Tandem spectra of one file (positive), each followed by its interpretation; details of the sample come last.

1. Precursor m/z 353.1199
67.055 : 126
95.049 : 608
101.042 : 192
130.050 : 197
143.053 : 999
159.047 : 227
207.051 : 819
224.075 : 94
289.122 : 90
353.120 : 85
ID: Likely formula C13H24N2O5S2 ([M+H]+, ion C13H25N2O5S2+). Retention 0.7 min.
Assigned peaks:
  67.055 C5H7+
  95.049 C6H7O+
  101.042 C5H9S+
  130.050 C5H8NO3+
  143.053 C7H11OS+
  159.047 C7H11O2S+
  207.051 C8H15O2S2+
  224.075 C11H14NO2S+
  289.122 C12H21N2O4S+
  353.120 C13H25N2O5S2+ precursor

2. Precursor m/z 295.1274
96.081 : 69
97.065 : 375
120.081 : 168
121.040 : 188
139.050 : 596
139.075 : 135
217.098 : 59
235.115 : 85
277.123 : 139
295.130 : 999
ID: Likely formula C14H18N2O5 ([M+H]+, ion C14H19N2O5+). Retention 0.5 min.
Assigned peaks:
  96.081 C6H10N+
  97.065 C6H9O+
  120.081 C8H10N+
  121.040 C6H5N2O+
  139.050 C6H7N2O2+
  139.075 C8H11O2+
  217.098 C12H13N2O2+
  295.130 C14H19N2O5+ precursor

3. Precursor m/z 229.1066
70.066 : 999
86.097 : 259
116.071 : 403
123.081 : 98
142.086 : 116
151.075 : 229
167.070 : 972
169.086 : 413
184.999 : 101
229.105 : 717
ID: Mass differences fit C2H4O2 to 169.086. Fragments with one fitting formula: 169.086 C9H13O3+, 167.070 C9H11O3+, 123.081 C8H11O+, 86.097 C5H12N+, 70.066 C4H8N+. Retention 0.6 min.

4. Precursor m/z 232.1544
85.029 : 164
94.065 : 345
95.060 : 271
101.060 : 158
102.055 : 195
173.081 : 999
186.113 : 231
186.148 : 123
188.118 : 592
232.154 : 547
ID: Likely formula C11H22NO4 ([M]+, ion C11H22NO4+). Retention 0.5 min.
Assigned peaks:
  85.029 C4H5O2+
  94.065 C6H8N+
  101.060 C5H9O2+
  102.055 C4H8NO2+
  173.081 C8H13O4+
  186.113 C9H16NO3+
  186.148 C10H20NO2+
  232.154 C11H22NO4+ precursor
Ranked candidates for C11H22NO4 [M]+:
  CC(CC(=O)O)CC(=O)OCC[N+](C)(C)C (in silico) (0.06)
  not listed (0.94)

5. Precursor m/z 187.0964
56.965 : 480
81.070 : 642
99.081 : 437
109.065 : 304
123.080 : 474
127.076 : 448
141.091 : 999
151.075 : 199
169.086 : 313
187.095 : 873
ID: Mass differences fit H2O to 169.086, CH2O2 to 141.091, C2H4O2 to 127.076, CH2O2 + H2O to 123.080. Fragments with one fitting formula: 169.086 C9H13O3+, 141.091 C8H13O2+, 127.076 C7H11O2+, 123.080 C8H11O+, 109.065 C7H9O+, 99.081 C6H11O+, 81.070 C6H9+. Retention 0.6 min.

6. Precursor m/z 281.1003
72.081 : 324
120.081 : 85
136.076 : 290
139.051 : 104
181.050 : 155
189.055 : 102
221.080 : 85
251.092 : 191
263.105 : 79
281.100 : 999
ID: Mass differences fit C2H4O2 to 221.080. Fragments with one fitting formula: 139.051 C6H7N2O2+, 136.076 C8H10NO+, 120.081 C8H10N+, 72.081 C4H10N+. Retention 0.6 min.

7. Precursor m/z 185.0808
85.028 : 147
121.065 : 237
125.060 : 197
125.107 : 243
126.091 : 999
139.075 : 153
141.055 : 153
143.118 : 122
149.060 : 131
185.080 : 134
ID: Likely formula C9H12O4 ([M+H]+, ion C9H13O4+). Retention 0.6 min.

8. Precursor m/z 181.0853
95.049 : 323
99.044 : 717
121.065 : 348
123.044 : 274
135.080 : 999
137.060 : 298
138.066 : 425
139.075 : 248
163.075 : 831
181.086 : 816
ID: Likely formula C10H12O3 ([M+H]+, ion C10H13O3+). Retention 0.6 min.
Assigned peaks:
  95.049 C6H7O+
  99.044 C5H7O2+
  121.065 C8H9O+
  123.044 C7H7O2+
  135.080 C9H11O+
  137.060 C8H9O2+
  139.075 C8H11O2+
  163.075 C10H11O2+
  181.086 C10H13O3+ precursor
Ranked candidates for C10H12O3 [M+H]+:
  Coniferyl alcohol, COc1cc(C=CCO)ccc1O (0.06)
  not listed (0.94)

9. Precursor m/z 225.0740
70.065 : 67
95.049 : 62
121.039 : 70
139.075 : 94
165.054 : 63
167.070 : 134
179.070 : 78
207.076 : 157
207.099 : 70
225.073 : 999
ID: Mass differences fit CH2O2 to 179.070, C2H4O2 to 165.054. Fragments with one fitting formula: 167.070 C9H11O3+, 121.039 C6H5N2O+, 95.049 C6H7O+, 70.065 C4H8N+. Retention 0.5 min.

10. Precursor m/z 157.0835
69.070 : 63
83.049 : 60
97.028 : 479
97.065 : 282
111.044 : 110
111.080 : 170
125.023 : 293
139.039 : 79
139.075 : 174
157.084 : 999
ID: Ion formula probably C6H14NaO3+. This spectrum alone may not be enough to confirm it. Retention 0.5 min.

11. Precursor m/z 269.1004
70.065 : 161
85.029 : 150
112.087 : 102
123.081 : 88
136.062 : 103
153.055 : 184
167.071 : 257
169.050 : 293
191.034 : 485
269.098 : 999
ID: Fragments with one fitting formula: 169.050 C8H9O4+, 153.055 C8H9O3+, 136.062 C5H6N5+, 123.081 C8H11O+, 112.087 C5H10N3+, 85.029 C4H5O2+, 70.065 C4H8N+. Retention 0.6 min.

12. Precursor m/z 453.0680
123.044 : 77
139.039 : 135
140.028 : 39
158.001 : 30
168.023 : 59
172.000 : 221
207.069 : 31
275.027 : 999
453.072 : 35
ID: Fragments with one fitting formula: 139.039 C7H7O3+, 123.044 C7H7O2+. Retention 0.5 min.

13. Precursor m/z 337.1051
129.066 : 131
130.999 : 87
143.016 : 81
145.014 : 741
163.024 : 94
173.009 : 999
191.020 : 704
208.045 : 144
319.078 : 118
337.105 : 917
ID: Fragments with one fitting formula: 129.066 C5H9N2O2+. Retention 0.6 min.

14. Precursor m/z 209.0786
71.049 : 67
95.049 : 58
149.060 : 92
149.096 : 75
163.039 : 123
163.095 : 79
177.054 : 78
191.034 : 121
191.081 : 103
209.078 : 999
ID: Fragments with one fitting formula: 95.049 C6H7O+, 71.049 C4H7O+. Retention 0.6 min.

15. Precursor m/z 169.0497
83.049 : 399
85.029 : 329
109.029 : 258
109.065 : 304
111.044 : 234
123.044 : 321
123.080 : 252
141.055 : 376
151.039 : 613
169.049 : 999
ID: Possibly a dimer of the ion at 85.029. Mass differences fit H2O to 151.039, CO to 141.055, CH2O2 to 123.044, C3H2O3 to 83.049. Fragments with one fitting formula: 141.055 C7H9O3+, 123.044 C7H7O2+, 111.044 C6H7O2+, 109.065 C7H9O+, 109.029 C6H5O2+, 85.029 C4H5O2+, 83.049 C5H7O+. Retention 0.5 min.

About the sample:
Organism or sample type: Homo sapiens
Acquired on: Q Exactive
Treatment: bacteriophage therapy with antibiotics
Method: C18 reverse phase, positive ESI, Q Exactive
Time: day 22
Clinical group: Staphylococcus aureus device infection
Material: skin swab
Extract: ethanol-water (1:1)
Dataset: Bacteriophage
Tags: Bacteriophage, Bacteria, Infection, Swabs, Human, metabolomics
